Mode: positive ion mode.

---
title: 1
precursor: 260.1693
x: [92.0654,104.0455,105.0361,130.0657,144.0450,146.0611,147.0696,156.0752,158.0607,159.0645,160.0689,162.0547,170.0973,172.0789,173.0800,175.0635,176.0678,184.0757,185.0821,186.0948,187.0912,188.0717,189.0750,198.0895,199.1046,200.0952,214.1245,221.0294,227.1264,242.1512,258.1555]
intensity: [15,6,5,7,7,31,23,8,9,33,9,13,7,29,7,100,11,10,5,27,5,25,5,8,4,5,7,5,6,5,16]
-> Likely calcium adduct ion: CaC15H26N+. (p = 0.53). Eluted at 197 s.

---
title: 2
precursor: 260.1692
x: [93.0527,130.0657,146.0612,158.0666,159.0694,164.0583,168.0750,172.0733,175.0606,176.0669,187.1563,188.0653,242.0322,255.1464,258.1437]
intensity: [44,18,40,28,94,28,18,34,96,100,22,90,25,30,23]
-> Likely calcium adduct ion: CaC15H26N+. A better scan would help confirm this. (p = 0.66). Eluted at 181 s.

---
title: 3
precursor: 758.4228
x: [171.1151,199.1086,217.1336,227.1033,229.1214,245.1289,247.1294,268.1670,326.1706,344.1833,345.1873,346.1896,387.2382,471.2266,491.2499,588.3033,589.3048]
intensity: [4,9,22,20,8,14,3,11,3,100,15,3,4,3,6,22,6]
ann: [null,"C9H15N2O3+","C13H17N2O+",null,null,null,null,null,null,null,null,null,null,null,null,null,null]
-> Best ion formula, uncertain: C36H56N9O9+. Another ion of the same compound would help confirm this. (p = 0.55). Eluted at 168 s.

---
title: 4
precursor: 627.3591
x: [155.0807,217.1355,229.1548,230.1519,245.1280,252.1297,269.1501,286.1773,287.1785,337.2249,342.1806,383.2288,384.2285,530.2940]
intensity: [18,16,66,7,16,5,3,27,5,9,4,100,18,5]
ann: ["C7H11N2O2+","C13H17N2O+","C11H21N2O3+",null,"C14H17N2O2+","C7H18N5O5+",null,null,null,null,null,null,null,"C27H40N5O6+ (loss of C5H7NO)"]
-> Tentatively Isoleucine, L-prolyl-phenylalanyl-prolylglycyl-prolyl-, CCC(C)C(NC(=O)C1CCCN1C(=O)CNC(=O)C1CCCN1C(=O)C(Cc1ccccc1)NC(=O)C1CCCN1)C(=O)O or a related isomer (C32H46N6O7, [M+H]+). Class: Polypeptides. (p = 0.70). Eluted at 166 s.
Ranked candidates for C32H46N6O7 [M+H]+: Isoleucine, L-prolyl-phenylalanyl-prolylglycyl-prolyl-, CCC(C)C(NC(=O)C1CCCN1C(=O)CNC(=O)C1CCCN1C(=O)C(Cc1ccccc1)NC(=O)C1CCCN1)C(=O)O 70%; CC(C)CC(NC(=O)C1CCCN1C(=O)CNC(=O)C1CCCN1C(=O)C(Cc1ccccc1)NC(=O)C1CCCN1)C(=O)O (in silico) 3%; something else 27%

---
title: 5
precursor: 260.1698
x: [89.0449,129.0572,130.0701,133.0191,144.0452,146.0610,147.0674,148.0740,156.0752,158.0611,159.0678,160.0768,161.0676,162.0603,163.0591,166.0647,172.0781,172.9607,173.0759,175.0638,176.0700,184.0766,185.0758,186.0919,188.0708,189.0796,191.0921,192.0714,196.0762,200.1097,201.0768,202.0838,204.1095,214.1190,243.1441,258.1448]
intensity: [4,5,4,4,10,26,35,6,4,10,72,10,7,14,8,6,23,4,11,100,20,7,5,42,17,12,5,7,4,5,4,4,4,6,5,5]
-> Likely calcium adduct ion: CaC15H26N+. (p = 0.82). Eluted at 199 s.

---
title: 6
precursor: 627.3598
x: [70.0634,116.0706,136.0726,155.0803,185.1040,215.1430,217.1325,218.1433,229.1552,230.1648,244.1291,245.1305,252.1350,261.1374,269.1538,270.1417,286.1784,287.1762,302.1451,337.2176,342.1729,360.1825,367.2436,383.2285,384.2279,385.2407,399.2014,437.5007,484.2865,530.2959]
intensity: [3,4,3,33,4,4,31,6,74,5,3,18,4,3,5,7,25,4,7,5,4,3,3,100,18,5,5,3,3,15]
ann: [null,"C5H10NO2+",null,null,"C7H13N4O2+",null,"C13H17N2O+",null,"C11H21N2O3+","C14H20N3+",null,null,"C12H18N3O3+",null,null,null,null,null,"C11H20N5O5+",null,null,null,null,null,null,null,null,null,null,"C27H40N5O6+ (loss of C5H7NO)"]
-> Tentatively Isoleucine, L-prolyl-phenylalanyl-prolylglycyl-prolyl-, CCC(C)C(NC(=O)C1CCCN1C(=O)CNC(=O)C1CCCN1C(=O)C(Cc1ccccc1)NC(=O)C1CCCN1)C(=O)O or a related isomer (C32H46N6O7, [M+H]+). Class: Polypeptides. (p = 0.69). Eluted at 169 s.
Ranked candidates for C32H46N6O7 [M+H]+: Isoleucine, L-prolyl-phenylalanyl-prolylglycyl-prolyl-, CCC(C)C(NC(=O)C1CCCN1C(=O)CNC(=O)C1CCCN1C(=O)C(Cc1ccccc1)NC(=O)C1CCCN1)C(=O)O 69%; CC(C)CC(NC(=O)C1CCCN1C(=O)CNC(=O)C1CCCN1C(=O)C(Cc1ccccc1)NC(=O)C1CCCN1)C(=O)O (in silico) 3%; something else 28%

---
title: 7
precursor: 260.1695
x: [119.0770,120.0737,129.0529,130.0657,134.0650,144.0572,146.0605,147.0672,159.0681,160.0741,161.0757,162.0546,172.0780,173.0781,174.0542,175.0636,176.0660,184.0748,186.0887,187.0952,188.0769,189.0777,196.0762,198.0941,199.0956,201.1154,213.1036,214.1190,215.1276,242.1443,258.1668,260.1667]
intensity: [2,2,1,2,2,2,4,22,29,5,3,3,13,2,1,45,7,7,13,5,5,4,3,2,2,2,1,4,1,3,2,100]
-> Likely calcium adduct ion: CaC15H26N+. (p = 0.70). Eluted at 201 s.

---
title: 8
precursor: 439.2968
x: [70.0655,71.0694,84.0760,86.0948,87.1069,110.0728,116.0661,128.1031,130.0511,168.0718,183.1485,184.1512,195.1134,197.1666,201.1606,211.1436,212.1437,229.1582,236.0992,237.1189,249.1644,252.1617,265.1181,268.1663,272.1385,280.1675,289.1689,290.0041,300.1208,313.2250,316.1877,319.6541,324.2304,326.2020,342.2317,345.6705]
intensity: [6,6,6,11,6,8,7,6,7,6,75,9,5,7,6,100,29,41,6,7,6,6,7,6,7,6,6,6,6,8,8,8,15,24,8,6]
ann: ["C4H8N+",null,null,"C5H12N+",null,null,null,null,"C5H8NO3+",null,"C10H19N2O+",null,"C10H15N2O2+","C11H21N2O+","C10H21N2O2+","C11H19N2O2+","C15H18N+","C16H21O+",null,"C7H17N4O5+","C19H21+ (loss of C3H18N4O5)","C14H22NO3+ (loss of C8H17N3O2)","C13H17N2O4+ (loss of C9H22N2O)","C13H22N3O3+ (loss of C9H17NO2)",null,null,null,null,null,null,null,null,null,null,null,null]
-> Best ion formula, uncertain: C22H39N4O5+. A better scan would help confirm this. (p = 0.65). Eluted at 163 s.

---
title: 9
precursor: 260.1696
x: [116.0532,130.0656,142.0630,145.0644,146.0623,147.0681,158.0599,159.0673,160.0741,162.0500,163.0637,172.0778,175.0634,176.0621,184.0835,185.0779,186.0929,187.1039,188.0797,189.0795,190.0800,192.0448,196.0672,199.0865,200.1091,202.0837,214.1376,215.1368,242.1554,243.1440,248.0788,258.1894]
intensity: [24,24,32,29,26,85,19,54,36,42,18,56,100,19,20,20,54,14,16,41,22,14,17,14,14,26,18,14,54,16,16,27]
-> Likely calcium adduct ion: CaC15H26N+. A better scan would help confirm this. (p = 0.70). Eluted at 191 s.

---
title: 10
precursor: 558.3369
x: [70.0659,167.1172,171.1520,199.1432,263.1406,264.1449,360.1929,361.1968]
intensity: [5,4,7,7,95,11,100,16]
ann: ["C4H8N+","C9H15N2O+",null,"C10H19N2O2+",null,null,"C19H26N3O4+ (loss of C9H18N4O)",null]
-> Best ion formula, uncertain: C28H44N7O5+. Another ion of the same compound would help confirm this. (p = 0.81). Eluted at 162 s.

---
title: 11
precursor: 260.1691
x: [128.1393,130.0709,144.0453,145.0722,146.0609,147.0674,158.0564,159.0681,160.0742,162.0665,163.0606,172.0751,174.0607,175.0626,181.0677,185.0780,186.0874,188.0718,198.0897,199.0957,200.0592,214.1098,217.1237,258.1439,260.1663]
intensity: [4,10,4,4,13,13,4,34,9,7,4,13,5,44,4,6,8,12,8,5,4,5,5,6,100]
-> Likely calcium adduct ion: CaC15H26N+. A better scan would help confirm this. (p = 0.66). Eluted at 189 s.

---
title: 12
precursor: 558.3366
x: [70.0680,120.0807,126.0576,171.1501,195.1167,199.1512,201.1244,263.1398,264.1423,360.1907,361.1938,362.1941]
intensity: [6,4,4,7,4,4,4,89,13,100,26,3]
ann: [null,null,null,"C9H19N2O+","C15H15+",null,"C9H17N2O3+","C14H19N2O3+",null,null,null,null]
-> Likely CC(C)C(N)C(=O)NC(C(=O)N1CCCC1C(=O)N1CCCC1C(=O)NC(Cc1ccccc1)C(=O)O)C(C)C or a close isomer (C29H43N5O6, [M+H]+). Class: Polypeptides. (p = 0.77). Eluted at 166 s.
Ranked candidates for C29H43N5O6 [M+H]+: CC(C)C(N)C(=O)NC(C(=O)N1CCCC1C(=O)N1CCCC1C(=O)NC(Cc1ccccc1)C(=O)O)C(C)C 77%; something else 23%

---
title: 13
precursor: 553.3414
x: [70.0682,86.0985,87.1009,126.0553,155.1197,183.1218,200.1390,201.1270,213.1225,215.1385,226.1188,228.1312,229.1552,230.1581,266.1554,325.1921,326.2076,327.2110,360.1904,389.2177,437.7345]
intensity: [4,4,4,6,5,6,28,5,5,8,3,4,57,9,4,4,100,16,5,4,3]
ann: [null,null,null,"C6H8NO2+","C8H15N2O+",null,"C9H18N3O2+","C14H17O+","C10H17N2O3+","C10H19N2O3+",null,"C5H18N5O5+","C11H21N2O3+",null,"C18H20NO+",null,null,null,null,null,null]
-> Ion C26H45N6O7+, likely [M+H]+ of C26H44N6O7; structure open. A better scan would help confirm this. (p = 0.73). Eluted at 163 s.
Ranked candidates for C26H44N6O7 [M+H]+: CCC(C)C(NC(=O)C(N)CC(N)=O)C(=O)N1CCCC1C(=O)N1CCCC1C(=O)NC(CC(C)C)C(=O)O 25%; CCC(C)C(NC(=O)C1CCCN1C(=O)C1CCCN1C(=O)C(NC(=O)C(N)CC(N)=O)C(C)CC)C(=O)O (in silico) 7%; something else 68%

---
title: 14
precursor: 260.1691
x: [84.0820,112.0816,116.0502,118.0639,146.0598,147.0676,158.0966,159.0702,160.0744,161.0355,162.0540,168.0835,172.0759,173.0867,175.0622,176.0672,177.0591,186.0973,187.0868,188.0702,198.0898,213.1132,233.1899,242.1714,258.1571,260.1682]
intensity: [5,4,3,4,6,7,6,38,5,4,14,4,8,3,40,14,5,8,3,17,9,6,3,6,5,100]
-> Likely calcium adduct ion: CaC15H26N+. (p = 0.53). Eluted at 188 s.

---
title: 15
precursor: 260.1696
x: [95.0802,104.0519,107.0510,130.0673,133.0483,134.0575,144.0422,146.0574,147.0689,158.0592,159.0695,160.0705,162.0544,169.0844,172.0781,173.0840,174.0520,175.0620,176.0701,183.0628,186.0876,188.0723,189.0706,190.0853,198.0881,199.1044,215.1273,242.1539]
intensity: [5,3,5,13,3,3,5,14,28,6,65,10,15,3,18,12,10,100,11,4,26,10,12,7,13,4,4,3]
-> Likely calcium adduct ion: CaC15H26N+. (p = 0.82). Eluted at 208 s.

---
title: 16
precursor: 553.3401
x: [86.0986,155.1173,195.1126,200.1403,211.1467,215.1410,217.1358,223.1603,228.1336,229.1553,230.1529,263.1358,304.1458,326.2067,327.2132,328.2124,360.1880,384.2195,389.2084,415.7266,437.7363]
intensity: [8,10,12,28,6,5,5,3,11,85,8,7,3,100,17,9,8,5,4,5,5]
ann: [null,"C8H15N2O+","C10H15N2O2+","C9H18N3O2+","C16H19+",null,"C13H17N2O+",null,"C10H18N3O3+","C11H21N2O3+","C15H20NO+","C9H19N4O5+",null,null,null,null,null,null,null,null,null]
-> Tentatively CCC(C)C(NC(=O)C(N)CC(N)=O)C(=O)N1CCCC1C(=O)N1CCCC1C(=O)NC(CC(C)C)C(=O)O or a related isomer (C26H44N6O7, [M+H]+). Class: Polypeptides. A better scan would help confirm this. (p = 0.51). Eluted at 164 s.
Ranked candidates for C26H44N6O7 [M+H]+: CCC(C)C(NC(=O)C(N)CC(N)=O)C(=O)N1CCCC1C(=O)N1CCCC1C(=O)NC(CC(C)C)C(=O)O 25%; CCC(C)C(NC(=O)C1CCCN1C(=O)C1CCCN1C(=O)C(NC(=O)C(N)CC(N)=O)C(C)CC)C(=O)O (in silico) 7%; something else 68%

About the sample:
Species: Pseudomonas aeruginosa
Mass spectrometer: microTOF LC
Strain: PA14
Genotype: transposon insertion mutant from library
Extract: ethyl acetate/methanol
Data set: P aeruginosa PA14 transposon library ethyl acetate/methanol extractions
Keywords: proteomics
